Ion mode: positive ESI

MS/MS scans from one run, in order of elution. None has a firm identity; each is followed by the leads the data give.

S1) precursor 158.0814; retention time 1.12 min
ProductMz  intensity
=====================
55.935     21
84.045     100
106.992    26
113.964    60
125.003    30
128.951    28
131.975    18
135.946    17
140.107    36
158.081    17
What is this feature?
Likely formula C7H11NO3 ([M+H]+, ion C7H12NO3+). Much of the strong signal is not assigned to this ion.

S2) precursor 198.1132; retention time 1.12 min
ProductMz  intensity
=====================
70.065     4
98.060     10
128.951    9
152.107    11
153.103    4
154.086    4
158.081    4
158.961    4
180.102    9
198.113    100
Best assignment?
Best ion formula, uncertain: C10H16NO3+.
Peak assignments: 70.065 C4H8N+; 98.060 C5H8NO+; 152.107 C9H14NO+; 154.086 C8H12NO2+; 158.081 C7H12NO3+; 180.102 C10H14NO2+; 198.113 C10H16NO3+ precursor

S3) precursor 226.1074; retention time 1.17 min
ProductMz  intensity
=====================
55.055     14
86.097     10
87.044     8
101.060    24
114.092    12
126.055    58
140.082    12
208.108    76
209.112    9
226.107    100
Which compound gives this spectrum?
Likely formula C11H15NO4 ([M+H]+, ion C11H16NO4+).
Peak assignments: 55.055 C4H7+; 86.097 C5H12N+; 87.044 C4H7O2+; 101.060 C5H9O2+; 114.092 C6H12NO+; 126.055 C6H8NO2+; 226.107 C11H16NO4+ precursor

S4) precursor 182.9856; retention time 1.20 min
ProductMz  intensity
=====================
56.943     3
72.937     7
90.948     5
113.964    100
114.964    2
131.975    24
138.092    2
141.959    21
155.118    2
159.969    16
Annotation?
Reads as inorganic or metal-containing ion.

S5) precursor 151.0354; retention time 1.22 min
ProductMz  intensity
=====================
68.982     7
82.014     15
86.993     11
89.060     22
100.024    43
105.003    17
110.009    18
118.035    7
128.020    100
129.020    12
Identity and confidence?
Probably not a sample metabolite as such: magnesium adduct ion, MgC5H7N2O2+.

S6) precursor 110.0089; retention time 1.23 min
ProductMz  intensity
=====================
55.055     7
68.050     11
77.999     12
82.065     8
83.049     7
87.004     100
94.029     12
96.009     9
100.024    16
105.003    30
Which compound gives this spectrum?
Probably not a sample metabolite as such: magnesium adduct ion, MgC3H4NO2+.

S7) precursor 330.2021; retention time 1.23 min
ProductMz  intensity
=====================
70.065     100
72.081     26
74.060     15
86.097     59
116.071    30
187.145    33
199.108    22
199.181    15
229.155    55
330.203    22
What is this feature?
Likely formula C15H27N3O5 ([M+H]+, ion C15H28N3O5+). Class: Carboxylic acids and derivatives.
Candidates for C15H27N3O5 [M+H]+, with the chance of each: Thr-Pro-Ile, CCC(C)C(NC(=O)C1CCCN1C(=O)C(N)C(C)O)C(=O)O, p=0.27; Thr-Pro-Leu, CC(C)CC(NC(=O)C1CCCN1C(=O)C(N)C(C)O)C(=O)O, p=0.15; not listed, p=0.58
Peak assignments: 70.065 C4H8N+; 72.081 C4H10N+; 74.060 C3H8NO+; 86.097 C5H12N+; 116.071 C5H10NO2+; 187.145 C9H19N2O2+; 199.108 C9H15N2O3+; 199.181 C11H23N2O+; 229.155 C11H21N2O3+; 330.203 C15H28N3O5+ precursor

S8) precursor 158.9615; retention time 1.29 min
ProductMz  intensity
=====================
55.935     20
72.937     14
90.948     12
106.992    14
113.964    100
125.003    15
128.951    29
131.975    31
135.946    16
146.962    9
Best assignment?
Reads as inorganic or metal-containing ion.

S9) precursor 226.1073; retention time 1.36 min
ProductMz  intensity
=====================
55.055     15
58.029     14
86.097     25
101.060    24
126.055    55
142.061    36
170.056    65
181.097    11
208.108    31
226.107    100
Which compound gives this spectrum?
Best ion formula, uncertain: C11H16NO4+.

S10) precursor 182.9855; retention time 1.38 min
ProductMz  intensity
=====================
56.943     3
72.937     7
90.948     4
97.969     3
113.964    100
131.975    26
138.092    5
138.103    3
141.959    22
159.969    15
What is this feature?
Reads as inorganic or metal-containing ion.

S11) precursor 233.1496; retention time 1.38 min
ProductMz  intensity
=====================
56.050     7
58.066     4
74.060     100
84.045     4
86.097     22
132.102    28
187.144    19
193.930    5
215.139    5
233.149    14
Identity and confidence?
Likely formula C10H20N2O4 ([M+H]+, ion C10H21N2O4+). Class: Carboxylic acids and derivatives.
Candidates for C10H20N2O4 [M+H]+, with the chance of each: Threonylleucine, CC(C)CC(NC(=O)C(N)C(C)O)C(=O)O, p=0.30; Thr-Ile, CCC(C)C(NC(=O)C(N)C(C)O)C(=O)O, p=0.10; not listed, p=0.60
Peak assignments: 56.050 C3H6N+; 58.066 C3H8N+; 74.060 C3H8NO+; 86.097 C5H12N+; 132.102 C6H14NO2+; 187.144 C9H19N2O2+; 215.139 C10H19N2O3+; 233.149 C10H21N2O4+ precursor

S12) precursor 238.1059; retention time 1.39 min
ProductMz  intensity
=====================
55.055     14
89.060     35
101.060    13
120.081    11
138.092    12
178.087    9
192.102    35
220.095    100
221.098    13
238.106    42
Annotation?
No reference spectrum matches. No formula scored well. Losses from the precursor: H2O to 220.095. Low-mass fragments fit 138.092 C8H12NO+, 120.081 C8H10N+, 101.060 C5H9O2+, 89.060 C4H9O2+, 55.055 C4H7+. Commonly read as 89.060 (polyethylene glycol unit), though other structures fit.

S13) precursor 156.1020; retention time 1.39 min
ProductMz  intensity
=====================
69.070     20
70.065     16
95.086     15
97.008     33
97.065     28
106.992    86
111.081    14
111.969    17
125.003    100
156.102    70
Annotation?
Likely formula C8H13NO2 ([M+H]+, ion C8H14NO2+).

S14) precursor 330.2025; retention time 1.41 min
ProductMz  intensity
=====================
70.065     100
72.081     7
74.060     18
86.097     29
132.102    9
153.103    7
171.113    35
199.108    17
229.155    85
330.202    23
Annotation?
Likely formula C15H27N3O5 ([M+H]+, ion C15H28N3O5+). Class: Carboxylic acids and derivatives.
Candidates for C15H27N3O5 [M+H]+, with the chance of each: Thr-Pro-Ile, CCC(C)C(NC(=O)C1CCCN1C(=O)C(N)C(C)O)C(=O)O, p=0.27; Thr-Pro-Leu, CC(C)CC(NC(=O)C1CCCN1C(=O)C(N)C(C)O)C(=O)O, p=0.15; not listed, p=0.58
Peak assignments: 70.065 C4H8N+; 72.081 C4H10N+; 74.060 C3H8NO+; 86.097 C5H12N+; 132.102 C6H14NO2+; 153.103 C8H13N2O+; 171.113 C8H15N2O2+; 199.108 C9H15N2O3+; 229.155 C11H21N2O3+; 330.202 C15H28N3O5+ precursor

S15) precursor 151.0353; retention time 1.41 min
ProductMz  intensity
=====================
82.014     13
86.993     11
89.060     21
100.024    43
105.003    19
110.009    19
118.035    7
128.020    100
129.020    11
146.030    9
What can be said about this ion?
Probably not a sample metabolite as such: magnesium adduct ion, MgC5H7N2O2+.

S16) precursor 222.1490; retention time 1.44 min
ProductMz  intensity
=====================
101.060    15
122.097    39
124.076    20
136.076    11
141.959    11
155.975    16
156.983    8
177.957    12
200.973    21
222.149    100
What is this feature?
Best ion formula, uncertain: C13H20NO2+.
Peak assignments: 101.060 C5H9O2+; 122.097 C8H12N+; 124.076 C7H10NO+; 136.076 C8H10NO+; 222.149 C13H20NO2+ precursor

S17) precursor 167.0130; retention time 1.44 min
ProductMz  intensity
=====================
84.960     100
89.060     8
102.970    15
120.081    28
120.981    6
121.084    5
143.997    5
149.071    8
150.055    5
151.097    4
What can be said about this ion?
Probably not a sample metabolite as such: calcium adduct ion, CaC5H7N2O2+.

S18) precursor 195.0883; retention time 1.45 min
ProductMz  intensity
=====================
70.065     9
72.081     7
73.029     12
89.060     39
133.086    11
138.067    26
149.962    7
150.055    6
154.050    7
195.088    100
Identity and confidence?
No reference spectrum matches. Tentative formulas, best first: C8H11N4O2+ (57% of fragment height). Low-mass fragments fit 154.050 C7H8NO3+, 138.067 C6H8N3O+, 133.086 C6H13O3+, 89.060 C4H9O2+, 73.029 C3H5O2+, 72.081 C4H10N+, 70.065 C4H8N+. Commonly read as 133.086 (polyethylene glycol unit), 89.060 (polyethylene glycol unit), 70.065 (proline immonium), though other structures fit.

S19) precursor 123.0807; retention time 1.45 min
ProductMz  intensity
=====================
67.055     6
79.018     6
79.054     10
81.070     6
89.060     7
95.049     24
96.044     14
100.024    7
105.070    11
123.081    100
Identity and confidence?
Likely formula C8H10O ([M+H]+, ion C8H11O+).
Peak assignments: 67.055 C5H7+; 79.018 C5H3O+; 79.054 C6H7+; 81.070 C6H9+; 95.049 C6H7O+; 105.070 C8H9+; 123.081 C8H11O+ precursor

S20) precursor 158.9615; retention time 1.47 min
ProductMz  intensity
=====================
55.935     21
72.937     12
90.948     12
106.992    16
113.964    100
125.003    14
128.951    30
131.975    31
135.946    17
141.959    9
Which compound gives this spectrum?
Reads as inorganic or metal-containing ion.

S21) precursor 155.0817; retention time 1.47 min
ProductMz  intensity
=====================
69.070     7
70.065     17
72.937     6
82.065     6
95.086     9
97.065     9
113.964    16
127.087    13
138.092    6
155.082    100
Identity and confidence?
[M+H]+ of C7H10N2O2; probably Cyclo-prolylglycine, O=C1NCC(=O)N2CCCC12 or a near isomer.

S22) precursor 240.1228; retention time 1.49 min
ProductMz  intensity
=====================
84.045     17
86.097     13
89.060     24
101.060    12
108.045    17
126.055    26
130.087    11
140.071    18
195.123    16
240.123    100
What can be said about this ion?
Best ion formula, uncertain: C12H18NO4+.
Peak assignments: 84.045 C4H6NO+; 86.097 C5H12N+; 89.060 C4H9O2+; 101.060 C5H9O2+; 108.045 C6H6NO+; 126.055 C6H8NO2+; 130.087 C6H12NO2+; 140.071 C7H10NO2+; 240.123 C12H18NO4+ precursor

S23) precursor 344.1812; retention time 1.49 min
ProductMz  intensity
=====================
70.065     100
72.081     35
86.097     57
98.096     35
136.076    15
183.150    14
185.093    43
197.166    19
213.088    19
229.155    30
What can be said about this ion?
[M+H]+ of C15H25N3O6; a weak lead is Asp-Pro-Ile, CCC(C)C(NC(=O)C1CCCN1C(=O)C(N)CC(=O)O)C(=O)O or something close to it.
Candidates for C15H25N3O6 [M+H]+, with the chance of each: Asp-Pro-Ile, CCC(C)C(NC(=O)C1CCCN1C(=O)C(N)CC(=O)O)C(=O)O, p=0.23; Asp-Pro-Leu, CC(C)CC(NC(=O)C1CCCN1C(=O)C(N)CC(=O)O)C(=O)O, p=0.16; not listed, p=0.61
Peak assignments: 70.065 C4H8N+; 72.081 C4H10N+; 86.097 C5H12N+; 98.096 C6H12N+; 136.076 C8H10NO+; 183.150 C10H19N2O+; 185.093 C8H13N2O3+; 197.166 C11H21N2O+; 213.088 C9H13N2O4+; 229.155 C11H21N2O3+

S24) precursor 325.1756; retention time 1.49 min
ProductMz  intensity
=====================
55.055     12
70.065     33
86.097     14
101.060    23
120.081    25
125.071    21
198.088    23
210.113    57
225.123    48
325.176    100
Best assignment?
Best ion formula, uncertain: C16H25N2O5+.
Peak assignments: 55.055 C4H7+; 70.065 C4H8N+; 86.097 C5H12N+; 101.060 C5H9O2+; 120.081 C8H10N+; 125.071 C6H9N2O+; 210.113 C11H16NO3+; 225.123 C11H17N2O3+; 325.176 C16H25N2O5+ precursor

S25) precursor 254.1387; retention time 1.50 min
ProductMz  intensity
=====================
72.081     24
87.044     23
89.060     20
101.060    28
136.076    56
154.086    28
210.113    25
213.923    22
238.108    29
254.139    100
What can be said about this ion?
Best ion formula, uncertain: C13H20NO4+.
Candidates for C13H19NO4 [M+H]+, with the chance of each: CC=C(C)C(=O)OC1CC[N+]2([O-])CC=C(CO)C12, p=0.09; CC(C)=CC(=O)OCC1=CC[N+]2([O-])CCC(O)C12, p=0.06; CC(C)=CC(=O)OC1CC[N+]2([O-])CC=C(CO)C12, p=0.04; not listed, p=0.81
Peak assignments: 72.081 C4H10N+; 87.044 C4H7O2+; 89.060 C4H9O2+; 101.060 C5H9O2+; 136.076 C8H10NO+; 154.086 C8H12NO2+; 210.113 C11H16NO3+; 238.108 C12H16NO4+; 254.139 C13H20NO4+ precursor

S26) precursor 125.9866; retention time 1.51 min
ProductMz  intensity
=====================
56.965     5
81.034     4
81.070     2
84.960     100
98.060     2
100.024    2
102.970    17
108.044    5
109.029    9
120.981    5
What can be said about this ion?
Probably not a sample metabolite as such: calcium adduct ion, CaC3H4NO2+.

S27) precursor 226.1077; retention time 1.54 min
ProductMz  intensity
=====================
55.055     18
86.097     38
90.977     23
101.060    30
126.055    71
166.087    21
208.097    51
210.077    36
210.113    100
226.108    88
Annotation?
Likely formula C11H15NO4 ([M+H]+, ion C11H16NO4+).
Peak assignments: 55.055 C4H7+; 86.097 C5H12N+; 101.060 C5H9O2+; 126.055 C6H8NO2+; 166.087 C9H12NO2+; 208.097 C11H14NO3+; 210.077 C10H12NO4+; 226.108 C11H16NO4+ precursor

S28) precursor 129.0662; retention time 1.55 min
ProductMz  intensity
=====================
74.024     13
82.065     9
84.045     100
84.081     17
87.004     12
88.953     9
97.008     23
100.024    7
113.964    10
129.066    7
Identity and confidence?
Composition C5H9N2O2+; not identified further.
Candidates, with the chance of each: Glutamine, NC(=O)CCC(N)C(=O)O as [M+H-H2O]+, p=0.30; Pyroglutamic acid amide, NC(=O)C1CCC(=O)N1 as [M+H]+, p=0.03; not listed, p=0.67
Peak assignments: 74.024 C2H4NO2+; 84.045 C4H6NO+; 129.066 C5H9N2O2+ precursor

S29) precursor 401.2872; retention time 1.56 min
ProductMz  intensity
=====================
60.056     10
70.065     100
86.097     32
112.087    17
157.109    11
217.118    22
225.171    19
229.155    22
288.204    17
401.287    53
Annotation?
[M+H]+ of C18H36N6O4; a weak lead is Arg-Ile-Ile, CCC(C)C(NC(=O)C(NC(=O)C(N)CCCN=C(N)N)C(C)CC)C(=O)O or something close to it. Class: Polypeptides.
Candidates for C18H36N6O4 [M+H]+, with the chance of each: Arg-Ile-Ile, CCC(C)C(NC(=O)C(NC(=O)C(N)CCCN=C(N)N)C(C)CC)C(=O)O, p=0.12; Arg-Leu-Ile, CCC(C)C(NC(=O)C(CC(C)C)NC(=O)C(N)CCCN=C(N)N)C(=O)O, p=0.05; Arg-Leu-Leu, CC(C)CC(NC(=O)C(CC(C)C)NC(=O)C(N)CCCN=C(N)N)C(=O)O, p=0.04; Arg-Ile-Leu, CCC(C)C(NC(=O)C(N)CCCN=C(N)N)C(=O)NC(CC(C)C)C(=O)O, p=0.04; not listed, p=0.75
Peak assignments: 70.065 C4H8N+; 86.097 C5H12N+; 112.087 C5H10N3+; 157.109 C6H13N4O+; 217.118 C9H17N2O4+; 225.171 C11H21N4O+; 229.155 C11H21N2O3+; 288.204 C12H26N5O3+; 401.287 C18H37N6O4+ precursor

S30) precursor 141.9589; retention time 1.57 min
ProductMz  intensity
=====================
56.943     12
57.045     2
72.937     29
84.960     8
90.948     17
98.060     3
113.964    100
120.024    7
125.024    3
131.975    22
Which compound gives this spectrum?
Reads as inorganic or metal-containing ion.
